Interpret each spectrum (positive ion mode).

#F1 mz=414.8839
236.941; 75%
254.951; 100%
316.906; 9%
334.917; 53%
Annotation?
Likely inorganic or metal-containing ion. RT 4.1 min.

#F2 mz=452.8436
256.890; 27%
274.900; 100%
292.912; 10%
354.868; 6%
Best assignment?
Likely inorganic or metal-containing ion. RT 4.2 min.

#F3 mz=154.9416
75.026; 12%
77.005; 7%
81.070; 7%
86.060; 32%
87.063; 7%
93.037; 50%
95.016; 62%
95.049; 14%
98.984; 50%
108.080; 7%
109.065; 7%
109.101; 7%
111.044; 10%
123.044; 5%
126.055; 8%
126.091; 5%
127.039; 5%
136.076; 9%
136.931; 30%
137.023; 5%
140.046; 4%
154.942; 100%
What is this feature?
Mass differences fit H2O to 136.931. Formula: undetermined. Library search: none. RT 4.2 min.

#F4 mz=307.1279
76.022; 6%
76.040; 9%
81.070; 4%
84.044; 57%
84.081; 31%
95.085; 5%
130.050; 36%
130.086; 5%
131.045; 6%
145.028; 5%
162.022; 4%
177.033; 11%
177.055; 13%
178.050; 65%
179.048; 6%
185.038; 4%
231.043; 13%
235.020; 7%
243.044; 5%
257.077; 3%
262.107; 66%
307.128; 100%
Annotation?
Mass differences fit CH3NO to 262.107. Ranked ion formulas (unconfirmed): C15H19N2O5+ (83% of fragment height). The first would be C15H18N2O5 as [M+H]+. Under C15H19N2O5+: peaks explained: 262.107 C14H16NO4+, 178.050 C9H8NO3+. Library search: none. RT 4.2 min.

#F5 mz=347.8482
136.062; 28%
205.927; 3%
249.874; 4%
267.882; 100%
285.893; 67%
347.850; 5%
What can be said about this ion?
Likely inorganic or metal-containing ion. RT 4.2 min.

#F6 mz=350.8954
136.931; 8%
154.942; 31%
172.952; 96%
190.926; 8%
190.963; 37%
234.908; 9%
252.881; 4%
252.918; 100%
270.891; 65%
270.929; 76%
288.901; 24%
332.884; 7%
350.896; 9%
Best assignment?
Likely inorganic or metal-containing ion. RT 4.3 min.

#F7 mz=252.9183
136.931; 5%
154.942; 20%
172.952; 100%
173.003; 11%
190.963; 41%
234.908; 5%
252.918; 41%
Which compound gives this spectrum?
Likely inorganic or metal-containing ion. RT 4.3 min.

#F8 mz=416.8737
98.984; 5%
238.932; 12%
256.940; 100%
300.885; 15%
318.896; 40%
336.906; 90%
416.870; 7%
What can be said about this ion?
Likely inorganic or metal-containing ion. RT 4.3 min.

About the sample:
Source: Solanum lycopersicum
Instrument: Q Exactive
Extract: methanol-water (1:1)
Material: Stem
Method: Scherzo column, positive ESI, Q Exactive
Project: Tomato Endophyte Positive Mode
